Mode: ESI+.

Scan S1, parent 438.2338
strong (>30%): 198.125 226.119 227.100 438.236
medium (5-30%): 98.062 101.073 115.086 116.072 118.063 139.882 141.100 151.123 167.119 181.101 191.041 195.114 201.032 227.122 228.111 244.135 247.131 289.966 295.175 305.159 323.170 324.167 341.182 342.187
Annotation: Small ions: 116.072 C5H10NO2+, 115.086 C5H11N2O+. tR 0.8 min.

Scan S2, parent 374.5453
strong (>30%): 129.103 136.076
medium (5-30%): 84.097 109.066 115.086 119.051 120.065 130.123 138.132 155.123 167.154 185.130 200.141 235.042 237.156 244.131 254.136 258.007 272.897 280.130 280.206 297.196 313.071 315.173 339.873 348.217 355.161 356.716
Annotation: Small ions: 120.065 C4H10NO3+, 115.086 C5H11N2O+, 109.066 C7H9O+. tR 2.4 min.

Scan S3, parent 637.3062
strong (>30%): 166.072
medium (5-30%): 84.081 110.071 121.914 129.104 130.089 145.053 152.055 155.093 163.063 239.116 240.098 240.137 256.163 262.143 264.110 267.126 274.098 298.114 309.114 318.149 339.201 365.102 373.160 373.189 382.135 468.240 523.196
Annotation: Small ions: 84.081 C5H10N+. tR 0.6 min.

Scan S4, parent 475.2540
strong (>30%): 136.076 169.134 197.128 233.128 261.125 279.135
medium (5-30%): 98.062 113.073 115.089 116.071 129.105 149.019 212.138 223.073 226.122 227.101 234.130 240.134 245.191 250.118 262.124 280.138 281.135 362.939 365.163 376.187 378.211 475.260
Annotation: Ion C24H35N4O6+, likely [M+H]+ of C24H34N4O6; structure open. Likely class: Polypeptides. This scan alone may not settle the call. tR 2.9 min.
Annotated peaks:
  98.062 = C5H8NO+
  116.071 = C5H10NO2+
  136.076 = C8H10NO+
  149.019 = C3H5N2O5+
  169.134 = C9H17N2O+
  197.128 = C10H17N2O2+
  212.138 = C10H18N3O2+
  223.073 = C10H11N2O4+
  233.128 = C13H17N2O2+
  240.134 = C11H18N3O3+
  245.191 = C17H25O+
  250.118 = C12H16N3O3+
  261.125 = C14H17N2O3+
  279.135 = C14H19N2O4+
  281.135 = C22H17+
  376.187 = C19H26N3O5+
  475.260 = C24H35N4O6+ precursor
Ranked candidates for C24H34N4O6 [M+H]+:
  CC(C)C(N)C(=O)N1CCCC1C(=O)NC(Cc1ccc(O)cc1)C(=O)N1CCCC1C(=O)O (in silico), p=20%
  something else, p=80%

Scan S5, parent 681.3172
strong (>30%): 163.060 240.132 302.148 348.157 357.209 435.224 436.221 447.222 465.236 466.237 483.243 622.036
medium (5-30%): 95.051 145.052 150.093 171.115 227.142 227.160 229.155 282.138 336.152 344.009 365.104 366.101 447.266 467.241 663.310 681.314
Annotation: Mass differences fit H2O to 663.310, C12H20O10 to 357.209. Small ions: 95.051 C6H7O+. Ranked ion formulas (unconfirmed): C40H45N2O8+, score 0.12. tR 0.8 min.

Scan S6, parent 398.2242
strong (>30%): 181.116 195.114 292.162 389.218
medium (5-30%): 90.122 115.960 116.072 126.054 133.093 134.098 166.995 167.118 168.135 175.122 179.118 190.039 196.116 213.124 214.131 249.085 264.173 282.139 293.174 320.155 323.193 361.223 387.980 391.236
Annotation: Small ions: 116.072 C5H10NO2+. tR 2.7 min.

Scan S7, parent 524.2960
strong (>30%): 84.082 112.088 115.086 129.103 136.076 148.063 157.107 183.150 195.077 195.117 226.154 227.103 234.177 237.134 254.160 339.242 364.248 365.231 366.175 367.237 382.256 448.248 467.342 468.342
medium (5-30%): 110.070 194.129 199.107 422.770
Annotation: Small ions: 115.086 C5H11N2O+, 84.082 C5H10N+. Often a marker: 84.082 (lysine or pipecolate immonium); isomers are possible. tR 3.1 min.

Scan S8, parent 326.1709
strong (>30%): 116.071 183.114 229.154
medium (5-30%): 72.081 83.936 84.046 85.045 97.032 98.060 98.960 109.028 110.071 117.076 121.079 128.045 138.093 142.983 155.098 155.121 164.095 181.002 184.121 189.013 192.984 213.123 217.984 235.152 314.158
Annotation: Small ions: 138.093 C8H12NO+, 116.071 C5H10NO2+, 84.046 C4H6NO+, 72.081 C4H10N+. Often a marker: 84.046 (glutamate or glutamine fragment); isomers are possible. Ranked ion formulas (unconfirmed): C15H24N3O5+, score 0.26. tR 2.7 min.

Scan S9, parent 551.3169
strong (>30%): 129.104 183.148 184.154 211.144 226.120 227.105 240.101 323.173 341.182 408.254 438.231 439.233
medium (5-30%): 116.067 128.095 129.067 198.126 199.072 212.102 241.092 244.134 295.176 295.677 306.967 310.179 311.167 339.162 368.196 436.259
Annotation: Ion C26H43N6O7+, likely [M+H]+ of C26H42N6O7; structure open. This scan alone may not settle the call. tR 3.1 min.
Annotated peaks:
  129.067 = C5H9N2O2+
  183.148 = C10H19N2O+
  184.154 = C8H18N5+
  211.144 = C11H19N2O2+
  226.120 = C10H16N3O3+
  244.134 = C15H18NO2+
  323.173 = C15H23N4O4+
  339.162 = C10H23N6O7+
  368.196 = C16H26N5O5+
Ranked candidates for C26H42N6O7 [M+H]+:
  CCC(C)C(N)C(=O)N1CCCC1C(=O)N1CCCC1C(=O)NC(CCC(N)=O)C(=O)N1CCCC1C(=O)O (in silico), p=7%
  CC(C)CC(N)C(=O)N1CCCC1C(=O)N1CCCC1C(=O)NC(CCC(N)=O)C(=O)N1CCCC1C(=O)O (in silico), p=3%
  something else, p=90%

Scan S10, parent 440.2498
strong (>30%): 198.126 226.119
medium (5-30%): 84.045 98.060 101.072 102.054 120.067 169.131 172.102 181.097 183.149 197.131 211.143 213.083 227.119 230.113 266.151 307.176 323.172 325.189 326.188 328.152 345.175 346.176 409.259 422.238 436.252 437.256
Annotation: Mass differences fit H2O to 422.238. Small ions: 102.054 C4H8NO2+, 101.072 C4H9N2O+, 84.045 C4H6NO+. Ranked ion formulas (unconfirmed): C20H34N5O6+, score 0.15. tR 3.0 min.

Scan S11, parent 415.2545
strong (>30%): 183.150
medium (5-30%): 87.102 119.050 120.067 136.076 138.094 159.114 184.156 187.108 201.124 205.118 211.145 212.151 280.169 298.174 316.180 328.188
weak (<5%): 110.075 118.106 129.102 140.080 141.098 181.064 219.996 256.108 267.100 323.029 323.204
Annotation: Tentative composition C18H39O10+. Another ion of the same compound would help confirm this. Much of the strong signal is not assigned to this ion. tR 2.9 min.

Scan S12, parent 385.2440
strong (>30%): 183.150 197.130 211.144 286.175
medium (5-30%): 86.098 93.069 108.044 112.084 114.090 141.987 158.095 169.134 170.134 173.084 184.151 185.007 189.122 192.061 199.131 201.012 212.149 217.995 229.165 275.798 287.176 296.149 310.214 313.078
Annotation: Tentative composition C18H33N4O5+. tR 2.4 min.
Annotated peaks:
  86.098 = C5H12N+
  93.069 = C7H9+
  108.044 = C6H6NO+
  158.095 = C11H12N+
  169.134 = C9H17N2O+
  173.084 = C9H9N4+
  183.150 = C10H19N2O+
  189.122 = C8H17N2O3+
  192.061 = C5H10N3O5+
  197.130 = C10H17N2O2+
  211.144 = C11H19N2O2+
  229.165 = C10H21N4O2+
  286.175 = C13H24N3O4+
  296.149 = C15H22NO5+
  310.214 = C16H28N3O3+

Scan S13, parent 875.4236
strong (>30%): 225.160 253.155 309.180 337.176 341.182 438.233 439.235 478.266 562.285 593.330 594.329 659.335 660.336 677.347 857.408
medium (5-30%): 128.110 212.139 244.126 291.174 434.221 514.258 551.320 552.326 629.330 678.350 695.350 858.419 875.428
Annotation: Mass differences fit H2O to 857.408, C12H20O10 to 551.320. tR 2.7 min.

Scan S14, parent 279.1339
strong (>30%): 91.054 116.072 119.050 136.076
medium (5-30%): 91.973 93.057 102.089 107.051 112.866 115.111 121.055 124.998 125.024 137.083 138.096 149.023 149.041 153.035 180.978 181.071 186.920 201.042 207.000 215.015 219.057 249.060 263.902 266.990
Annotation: Ion C14H19N2O4+, likely [M+H]+ of C14H18N2O4; structure open. tR 0.8 min.
Annotated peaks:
  91.054 = C7H7+
  107.051 = C7H7O+
  115.111 = C7H15O+
  116.072 = C5H10NO2+
  119.050 = C8H7O+
  124.998 = C4HN2O3+
  125.024 = C6H5O3+
  136.076 = C8H10NO+
  137.083 = C5H13O4+
  149.023 = C8H5O3+

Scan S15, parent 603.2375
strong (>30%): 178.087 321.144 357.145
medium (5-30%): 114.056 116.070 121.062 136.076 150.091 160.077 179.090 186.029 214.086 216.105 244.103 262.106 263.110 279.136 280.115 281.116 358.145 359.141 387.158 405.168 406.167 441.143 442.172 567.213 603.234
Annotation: Small ions: 116.070 C5H10NO2+, 114.056 C5H8NO2+. tR 1.0 min.

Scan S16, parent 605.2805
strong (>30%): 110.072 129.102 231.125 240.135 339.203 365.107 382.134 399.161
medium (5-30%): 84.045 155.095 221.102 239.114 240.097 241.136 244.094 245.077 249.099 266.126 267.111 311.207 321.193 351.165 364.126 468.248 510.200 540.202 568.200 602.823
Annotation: Small ions: 84.045 C4H6NO+. Often a marker: 84.045 (glutamate or glutamine fragment); isomers are possible. tR 0.6 min.

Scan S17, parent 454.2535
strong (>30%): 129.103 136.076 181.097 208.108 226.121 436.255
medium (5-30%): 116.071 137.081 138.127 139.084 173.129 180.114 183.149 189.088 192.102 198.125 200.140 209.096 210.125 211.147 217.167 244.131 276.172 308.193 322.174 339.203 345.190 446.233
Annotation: Mass differences fit C6H10O4 to 308.193. Small ions: 116.071 C5H10NO2+. tR 2.6 min.

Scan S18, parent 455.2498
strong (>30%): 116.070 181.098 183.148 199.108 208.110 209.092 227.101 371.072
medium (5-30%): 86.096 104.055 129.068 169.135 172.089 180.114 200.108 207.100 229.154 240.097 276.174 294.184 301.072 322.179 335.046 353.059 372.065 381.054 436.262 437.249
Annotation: Small ions: 116.070 C5H10NO2+, 86.096 C5H12N+. tR 2.8 min.

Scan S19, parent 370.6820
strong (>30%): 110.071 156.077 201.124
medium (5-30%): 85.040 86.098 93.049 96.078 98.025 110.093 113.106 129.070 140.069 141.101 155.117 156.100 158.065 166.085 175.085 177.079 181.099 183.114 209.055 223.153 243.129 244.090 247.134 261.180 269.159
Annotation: Small ions: 129.070 C10H9+, 113.106 C6H13N2+, 98.025 C4H4NO2+, 86.098 C5H12N+, 85.040 C3H5N2O+. Often a marker: 86.098 (leucine or isoleucine immonium); isomers are possible. tR 2.7 min.

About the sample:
Organism or sample type: Homo sapiens
Instrument: maXis
Run details: material: breast milk; method: RPLC positive mode, maXis impact HD
Dataset: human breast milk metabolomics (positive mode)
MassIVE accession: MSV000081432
